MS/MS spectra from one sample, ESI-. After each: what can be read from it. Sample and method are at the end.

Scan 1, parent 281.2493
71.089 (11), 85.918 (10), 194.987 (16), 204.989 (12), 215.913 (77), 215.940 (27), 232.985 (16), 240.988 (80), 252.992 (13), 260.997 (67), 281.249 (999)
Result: Best ion formula, uncertain: C18H33O2-. May be an in-source fragment. Retention 3.8 min.

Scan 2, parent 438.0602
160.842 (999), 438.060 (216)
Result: Likely inorganic or metal-containing ion. A better scan would help confirm this. Retention 3.8 min.

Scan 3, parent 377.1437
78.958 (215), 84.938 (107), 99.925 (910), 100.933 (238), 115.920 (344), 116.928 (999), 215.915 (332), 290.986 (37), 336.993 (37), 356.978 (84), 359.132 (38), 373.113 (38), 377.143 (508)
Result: Probably not a sample metabolite as such: iron adduct ion, FeC16H32NO3Cl-. Retention 3.9 min.

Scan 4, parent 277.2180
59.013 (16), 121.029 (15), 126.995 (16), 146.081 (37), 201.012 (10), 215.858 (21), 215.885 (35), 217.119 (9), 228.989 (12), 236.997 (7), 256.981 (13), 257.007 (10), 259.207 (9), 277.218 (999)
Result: Best ion formula, uncertain: C18H29O2-. Retention 4.1 min.

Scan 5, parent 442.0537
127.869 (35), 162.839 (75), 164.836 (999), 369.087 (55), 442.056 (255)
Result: Likely inorganic or metal-containing ion. Retention 4.1 min.

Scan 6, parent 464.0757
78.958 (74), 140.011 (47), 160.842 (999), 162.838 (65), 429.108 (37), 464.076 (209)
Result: Likely inorganic or metal-containing ion. Retention 4.3 min.

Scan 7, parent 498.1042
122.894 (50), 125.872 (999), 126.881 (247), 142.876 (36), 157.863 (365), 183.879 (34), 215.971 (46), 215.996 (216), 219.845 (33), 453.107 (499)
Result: Likely inorganic or metal-containing ion. Retention 4.4 min.

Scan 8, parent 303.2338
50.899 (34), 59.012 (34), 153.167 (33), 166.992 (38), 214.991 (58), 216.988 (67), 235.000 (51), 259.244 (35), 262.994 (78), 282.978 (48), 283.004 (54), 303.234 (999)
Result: Best ion formula, uncertain: C20H31O2-. A better scan would help confirm this. Retention 4.4 min.

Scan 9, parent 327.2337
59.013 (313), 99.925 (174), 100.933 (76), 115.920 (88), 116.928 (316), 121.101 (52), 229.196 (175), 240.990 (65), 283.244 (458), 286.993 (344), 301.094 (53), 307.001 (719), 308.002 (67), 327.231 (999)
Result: The ion is C22H31O2-. Retention 4.5 min.

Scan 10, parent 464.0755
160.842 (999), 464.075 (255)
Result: Likely inorganic or metal-containing ion. Retention 4.5 min.

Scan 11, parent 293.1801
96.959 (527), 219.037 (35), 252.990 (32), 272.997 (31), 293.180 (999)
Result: C14H29O4S-; most likely C14H30O4S as [M-H]-. No structure assigned. Retention 4.5 min.

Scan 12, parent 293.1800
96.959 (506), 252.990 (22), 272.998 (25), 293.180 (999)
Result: C14H29O4S-; most likely C14H30O4S as [M-H]-. No structure assigned. Retention 4.7 min.

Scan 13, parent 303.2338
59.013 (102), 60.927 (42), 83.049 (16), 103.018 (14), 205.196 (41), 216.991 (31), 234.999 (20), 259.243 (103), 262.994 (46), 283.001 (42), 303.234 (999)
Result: The ion is C20H31O2-. Retention 4.8 min.

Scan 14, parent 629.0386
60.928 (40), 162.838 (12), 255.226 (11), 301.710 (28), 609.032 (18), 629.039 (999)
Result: Likely inorganic or metal-containing ion. Retention 4.8 min.

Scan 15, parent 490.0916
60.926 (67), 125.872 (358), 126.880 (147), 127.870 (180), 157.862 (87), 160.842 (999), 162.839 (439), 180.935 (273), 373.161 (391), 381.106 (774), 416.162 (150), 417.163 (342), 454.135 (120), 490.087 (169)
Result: Likely inorganic or metal-containing ion. The spectrum may be mixed. Retention 4.9 min.

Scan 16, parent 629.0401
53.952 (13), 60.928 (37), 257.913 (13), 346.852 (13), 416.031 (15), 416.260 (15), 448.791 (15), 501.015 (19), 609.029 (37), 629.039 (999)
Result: Likely inorganic or metal-containing ion. A better scan would help confirm this. Retention 5.0 min.

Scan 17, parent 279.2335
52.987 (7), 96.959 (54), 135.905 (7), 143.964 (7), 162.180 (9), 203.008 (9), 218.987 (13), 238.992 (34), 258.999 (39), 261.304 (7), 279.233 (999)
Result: Best ion formula, uncertain: C18H31O2-. Retention 5.0 min.

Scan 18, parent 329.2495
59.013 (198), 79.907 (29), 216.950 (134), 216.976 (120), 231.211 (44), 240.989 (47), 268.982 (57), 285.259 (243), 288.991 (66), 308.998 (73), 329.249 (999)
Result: Best ion formula, uncertain: C22H33O2-. Retention 5.1 min.

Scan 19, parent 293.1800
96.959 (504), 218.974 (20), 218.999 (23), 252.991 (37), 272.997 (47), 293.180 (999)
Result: C14H29O4S-; most likely C14H30O4S as [M-H]-. No structure assigned. Retention 5.5 min.

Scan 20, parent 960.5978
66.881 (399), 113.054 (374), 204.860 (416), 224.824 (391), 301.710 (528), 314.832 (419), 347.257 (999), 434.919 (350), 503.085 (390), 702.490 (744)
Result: Best ion formula, uncertain: C53H87NO12P-. Retention 5.7 min.

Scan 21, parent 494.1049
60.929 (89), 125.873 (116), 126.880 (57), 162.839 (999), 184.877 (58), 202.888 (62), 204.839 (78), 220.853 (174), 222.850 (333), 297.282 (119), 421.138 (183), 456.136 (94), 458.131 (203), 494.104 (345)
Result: Likely inorganic or metal-containing ion. Retention 5.8 min.

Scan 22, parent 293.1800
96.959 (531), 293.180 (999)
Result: C14H29O4S-; most likely C14H30O4S as [M-H]-. No structure assigned. Retention 5.9 min.

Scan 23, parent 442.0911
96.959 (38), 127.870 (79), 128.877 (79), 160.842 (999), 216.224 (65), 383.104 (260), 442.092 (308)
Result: Likely inorganic or metal-containing ion. A better scan would help confirm this. Retention 5.9 min.

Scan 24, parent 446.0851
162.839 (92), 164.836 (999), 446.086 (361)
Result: Likely inorganic or metal-containing ion. Retention 6.0 min.

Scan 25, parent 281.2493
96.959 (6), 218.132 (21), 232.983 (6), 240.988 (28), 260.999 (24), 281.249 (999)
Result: Best ion formula, uncertain: C18H33O2-. Retention 6.2 min.

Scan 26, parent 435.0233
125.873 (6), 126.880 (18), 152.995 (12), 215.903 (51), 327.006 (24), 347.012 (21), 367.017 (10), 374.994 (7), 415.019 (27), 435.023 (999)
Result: Likely inorganic or metal-containing ion. A better scan would help confirm this. Retention 6.3 min.

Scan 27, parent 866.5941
60.928 (130), 78.958 (93), 147.005 (66), 181.976 (68), 279.233 (999, C18H31O2-), 301.703 (198), 347.260 (228, C22H35O3-), 350.276 (74), 407.058 (71), 701.932 (136)
Result: Best ion formula, uncertain: C48H85NO10P-. A better scan would help confirm this. The spectrum may be mixed. Retention 6.4 min.

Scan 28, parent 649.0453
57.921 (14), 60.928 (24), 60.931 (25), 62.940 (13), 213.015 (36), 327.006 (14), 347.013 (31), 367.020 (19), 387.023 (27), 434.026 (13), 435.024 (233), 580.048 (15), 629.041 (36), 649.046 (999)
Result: Losses from the precursor: HF to 629.041. Retention 6.4 min.

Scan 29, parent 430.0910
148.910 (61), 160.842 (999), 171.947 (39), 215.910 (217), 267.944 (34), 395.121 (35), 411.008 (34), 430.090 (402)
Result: Likely inorganic or metal-containing ion. Retention 6.6 min.

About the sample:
Source: Danio rerio
Acquired on: Thermo Q Exactive HF-X Orbitrap
Sample metadata: genotype: tango2 mutant; time: 4 weeks; method: reversed phase C18, positive/negative switching, lipidomics; material: muscle; chromatography: Reversed phase; ACQUITY UPLC BEH C18 (100 x 2.1mm,1.7um)
Title: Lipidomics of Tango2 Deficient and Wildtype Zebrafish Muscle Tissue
